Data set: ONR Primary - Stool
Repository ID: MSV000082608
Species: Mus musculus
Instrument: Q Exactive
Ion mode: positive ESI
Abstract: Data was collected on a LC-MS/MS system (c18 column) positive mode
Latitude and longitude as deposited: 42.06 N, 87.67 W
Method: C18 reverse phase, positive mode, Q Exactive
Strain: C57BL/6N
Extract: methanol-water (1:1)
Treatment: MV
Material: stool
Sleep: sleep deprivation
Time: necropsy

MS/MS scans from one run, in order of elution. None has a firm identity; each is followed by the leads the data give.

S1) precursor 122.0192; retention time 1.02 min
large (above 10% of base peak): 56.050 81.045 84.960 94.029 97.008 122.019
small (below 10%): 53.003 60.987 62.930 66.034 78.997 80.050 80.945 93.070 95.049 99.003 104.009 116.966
Losses from the precursor: H2O to 104.009.

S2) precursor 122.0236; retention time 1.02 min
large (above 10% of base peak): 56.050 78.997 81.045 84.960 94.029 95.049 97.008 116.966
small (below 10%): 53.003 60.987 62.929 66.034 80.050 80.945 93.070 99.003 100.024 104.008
Losses from the precursor: CO to 94.029. Small ions: 94.029 C5H4NO+, 66.034 C4H4N+, 56.050 C3H6N+.

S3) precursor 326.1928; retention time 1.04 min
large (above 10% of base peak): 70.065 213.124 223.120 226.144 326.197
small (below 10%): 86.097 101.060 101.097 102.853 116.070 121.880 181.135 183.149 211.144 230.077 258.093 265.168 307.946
Small ions: 116.070 C5H10NO2+, 101.060 C5H9O2+, 86.097 C5H12N+, 70.065 C4H8N+. Possible markers: 70.065 (proline immonium).

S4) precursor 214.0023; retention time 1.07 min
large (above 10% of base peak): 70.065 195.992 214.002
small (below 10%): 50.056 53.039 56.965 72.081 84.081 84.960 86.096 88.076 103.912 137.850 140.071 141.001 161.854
Losses from the precursor: H2O to 195.992, C5H7NO3 to 84.960. Small ions: 53.039 C4H5+. Ranked ion formulas (unconfirmed): C4H10NO5P2+, score 0.40.

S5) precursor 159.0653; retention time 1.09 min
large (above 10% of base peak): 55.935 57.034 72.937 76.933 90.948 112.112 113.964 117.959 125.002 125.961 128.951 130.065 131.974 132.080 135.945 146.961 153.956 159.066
Small ions: 57.034 C3H5O+.

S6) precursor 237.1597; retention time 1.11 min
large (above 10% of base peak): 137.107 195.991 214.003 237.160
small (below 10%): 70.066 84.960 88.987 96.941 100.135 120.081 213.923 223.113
Composition C13H21N2O2+; not identified further. A better scan would help confirm this.

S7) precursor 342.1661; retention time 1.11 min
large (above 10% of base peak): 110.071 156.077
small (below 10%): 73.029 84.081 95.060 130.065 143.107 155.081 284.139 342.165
Best ion formula, uncertain: C15H24N3O6+. A better scan would help confirm this. (p = 0.71).
Annotated peaks: m/z 95.060 C5H7N2+; m/z 110.071 C5H8N3+; m/z 156.077 C6H10N3O2+; m/z 342.165 C15H24N3O6+ (precursor)

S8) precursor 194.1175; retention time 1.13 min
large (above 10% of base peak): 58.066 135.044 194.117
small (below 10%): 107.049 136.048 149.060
[M]+ of C11H16NO2; a weak lead is (4-carboxyphenyl)methyl-trimethylazanium, C[N+](C)(C)Cc1ccc(C(=O)O)cc1 or something close to it. (p = 0.52).
Annotated peaks: m/z 58.066 C3H8N+; m/z 135.044 C8H7O2+ loss of C3H9N; m/z 194.117 C11H16NO2+ (precursor)
Chance of each structure for C11H16NO2 [M]+: (4-carboxyphenyl)methyl-trimethylazanium, C[N+](C)(C)Cc1ccc(C(=O)O)cc1 (0.50); (3-carboxyphenyl)methyl-trimethylazanium, C[N+](C)(C)Cc1cccc(C(=O)O)c1 (0.06); not listed (0.44)

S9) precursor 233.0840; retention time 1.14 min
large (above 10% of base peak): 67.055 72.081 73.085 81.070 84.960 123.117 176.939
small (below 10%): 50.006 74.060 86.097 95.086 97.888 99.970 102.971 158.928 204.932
Small ions: 123.117 C9H15+, 95.086 C7H11+, 81.070 C6H9+, 67.055 C5H7+.

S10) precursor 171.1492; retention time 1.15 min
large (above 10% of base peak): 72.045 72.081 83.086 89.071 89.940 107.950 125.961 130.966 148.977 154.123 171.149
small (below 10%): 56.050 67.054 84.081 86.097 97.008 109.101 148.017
Best ion formula, uncertain: C9H19N2O+. (p = 0.86).
Annotated peaks: m/z 56.050 C3H6N+; m/z 67.054 C5H7+; m/z 72.045 C3H6NO+ loss of C6H13N; m/z 72.081 C4H10N+ loss of C5H9NO; m/z 83.086 C6H11+ loss of C3H8N2O; m/z 84.081 C5H10N+ loss of C4H9NO; m/z 86.097 C5H12N+ loss of C4H7NO; m/z 89.071 C3H9N2O+ loss of C6H10; m/z 109.101 C8H13+ loss of CH6N2O; m/z 154.123 C9H16NO+ loss of NH3; m/z 171.149 C9H19N2O+ (precursor)

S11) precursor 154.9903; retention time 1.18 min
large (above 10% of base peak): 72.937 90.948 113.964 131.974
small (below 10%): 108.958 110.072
Likely inorganic or metal-containing ion. (p = 0.80)

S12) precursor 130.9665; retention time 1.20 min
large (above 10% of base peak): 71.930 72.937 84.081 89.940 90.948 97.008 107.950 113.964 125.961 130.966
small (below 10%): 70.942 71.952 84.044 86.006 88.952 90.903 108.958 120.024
Likely inorganic or metal-containing ion. (p = 0.80)

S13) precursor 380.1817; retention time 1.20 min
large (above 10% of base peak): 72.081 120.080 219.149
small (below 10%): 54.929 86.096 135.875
[M+H]+ of C18H25N3O6; a weak lead is Val-Phe-Asp, CC(C)C(N)C(=O)NC(Cc1ccccc1)C(=O)NC(CC(=O)O)C(=O)O or something close to it. Likely class: Polypeptides. (p = 0.62).
Annotated peaks: m/z 72.081 C4H10N+; m/z 86.096 C5H12N+; m/z 120.080 C8H10N+; m/z 219.149 C13H19N2O+
Chance of each structure for C18H25N3O6 [M+H]+: Val-Phe-Asp, CC(C)C(N)C(=O)NC(Cc1ccccc1)C(=O)NC(CC(=O)O)C(=O)O (0.62); not listed (0.38)

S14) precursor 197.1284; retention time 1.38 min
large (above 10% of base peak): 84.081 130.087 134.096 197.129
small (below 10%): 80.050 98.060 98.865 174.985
Likely alpha-Amino-1H-pyrrole-1-hexanoic acid, NC(CCCCn1cccc1)C(=O)O (C10H16N2O2, [M+H]+). (p = 0.72).
Annotated peaks: m/z 84.081 C5H10N+; m/z 130.087 C6H12NO2+ (*CCCCC(N)C(=O)O); m/z 134.096 C9H12N+ loss of CH5NO2; m/z 197.129 C10H17N2O2+ (precursor)
Chance of each structure for C10H16N2O2 [M+H]+: alpha-Amino-1H-pyrrole-1-hexanoic acid, NC(CCCCn1cccc1)C(=O)O (0.72); not listed (0.28)

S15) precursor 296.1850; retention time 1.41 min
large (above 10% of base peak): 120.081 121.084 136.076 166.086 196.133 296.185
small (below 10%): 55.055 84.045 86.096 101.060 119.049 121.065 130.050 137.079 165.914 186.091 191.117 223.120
Best ion formula, uncertain: C16H26NO4+. A better scan would help confirm this. (p = 0.89).
Annotated peaks: m/z 55.055 C4H7+; m/z 84.045 C4H6NO+; m/z 86.096 C5H12N+; m/z 101.060 C5H9O2+; m/z 120.081 C8H10N+; m/z 121.065 C8H9O+; m/z 136.076 C8H10NO+; m/z 166.086 C9H12NO2+; m/z 196.133 C11H18NO2+; m/z 296.185 C16H26NO4+ (precursor)

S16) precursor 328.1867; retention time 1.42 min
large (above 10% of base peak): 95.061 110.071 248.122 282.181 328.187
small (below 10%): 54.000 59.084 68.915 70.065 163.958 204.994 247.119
Best ion formula, uncertain: C15H26N3O5+. (p = 0.71).
Annotated peaks: m/z 70.065 C4H8N+; m/z 95.061 C5H7N2+; m/z 110.071 C5H8N3+; m/z 282.181 C14H24N3O3+ loss of CH2O2; m/z 328.187 C15H26N3O5+ (precursor)

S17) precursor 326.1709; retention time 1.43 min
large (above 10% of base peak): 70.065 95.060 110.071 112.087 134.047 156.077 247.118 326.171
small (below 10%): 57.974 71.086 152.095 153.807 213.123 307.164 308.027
C15H24N3O5+; most likely C15H23N3O5 as [M+H]+. No structure assigned. A better scan would help confirm this. (p = 0.81).
Annotated peaks: m/z 70.065 C4H8N+; m/z 71.086 C5H11+; m/z 95.060 C5H7N2+; m/z 110.071 C5H8N3+; m/z 112.087 C5H10N3+; m/z 134.047 C7H6N2O+•; m/z 156.077 C6H10N3O2+; m/z 213.123 C10H17N2O3+; m/z 326.171 C15H24N3O5+ (precursor)

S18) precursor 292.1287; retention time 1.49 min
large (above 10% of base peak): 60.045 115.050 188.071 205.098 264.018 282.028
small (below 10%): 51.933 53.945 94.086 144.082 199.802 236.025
[M+H]+ of C14H17N3O4; a weak lead is NC(CO)C(=O)NC(Cc1c[nH]c2ccccc12)C(=O)O or something close to it. A better scan would help confirm this. (p = 0.67).
Annotated peaks: m/z 60.045 C2H6NO+; m/z 115.050 C4H7N2O2+; m/z 188.071 C11H10NO2+; m/z 205.098 C11H13N2O2+ loss of C3H5NO2
Chance of each structure for C14H17N3O4 [M+H]+: NC(CO)C(=O)NC(Cc1c[nH]c2ccccc12)C(=O)O (0.67); not listed (0.33)

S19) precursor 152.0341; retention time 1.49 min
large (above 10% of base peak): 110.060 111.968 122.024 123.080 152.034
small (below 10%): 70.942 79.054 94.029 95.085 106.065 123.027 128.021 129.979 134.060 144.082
Losses from the precursor: CH2O to 122.024. Ranked ion formulas (unconfirmed): C7H6NO3+, score 0.44.

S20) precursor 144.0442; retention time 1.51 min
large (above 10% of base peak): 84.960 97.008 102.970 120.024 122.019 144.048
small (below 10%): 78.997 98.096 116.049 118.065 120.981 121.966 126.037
Best ion formula, uncertain: C9H6NO+. A better scan would help confirm this. Some main peaks are unassigned, so the spectrum may be mixed.

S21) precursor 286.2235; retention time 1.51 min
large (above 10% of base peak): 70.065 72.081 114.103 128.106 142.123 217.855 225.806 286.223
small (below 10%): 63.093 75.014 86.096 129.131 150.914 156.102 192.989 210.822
Best ion formula, uncertain: C13H28N5O2+. (p = 0.66).
Annotated peaks: m/z 70.065 C4H8N+; m/z 72.081 C4H10N+; m/z 86.096 C5H12N+; m/z 114.103 C5H12N3+; m/z 128.106 C7H14NO+; m/z 142.123 C8H16NO+; m/z 156.102 C8H14NO2+; m/z 286.223 C13H28N5O2+ (precursor)
Chance of each structure for C13H27N5O2 [M+H]+: CC(=O)NC(CC(C)C)C(=O)NCCCCNC(=N)N (in silico) (0.16); not listed (0.84)

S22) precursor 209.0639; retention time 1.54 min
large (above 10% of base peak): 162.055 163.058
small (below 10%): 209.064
C10H10NO4+; most likely C10H9NO4 as [M+H]+. No structure assigned. The selected precursor is its M+1 isotope peak. (p = 0.85)

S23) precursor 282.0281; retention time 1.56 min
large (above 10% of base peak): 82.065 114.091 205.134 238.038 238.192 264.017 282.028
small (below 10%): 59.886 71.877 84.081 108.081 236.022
Losses from the precursor: H2O to 264.017, CO2 to 238.038. Small ions: 114.091 C6H12NO+, 84.081 C5H10N+, 82.065 C5H8N+.

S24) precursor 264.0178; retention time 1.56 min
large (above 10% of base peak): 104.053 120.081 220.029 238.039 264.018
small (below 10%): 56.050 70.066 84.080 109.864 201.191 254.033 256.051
Losses from the precursor: CO2 to 220.029. Small ions: 70.066 C4H8N+, 56.050 C3H6N+.

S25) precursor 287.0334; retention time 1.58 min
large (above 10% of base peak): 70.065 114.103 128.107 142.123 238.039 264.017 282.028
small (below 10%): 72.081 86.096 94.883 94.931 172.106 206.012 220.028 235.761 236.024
Small ions: 86.096 C5H12N+, 72.081 C4H10N+, 70.065 C4H8N+.
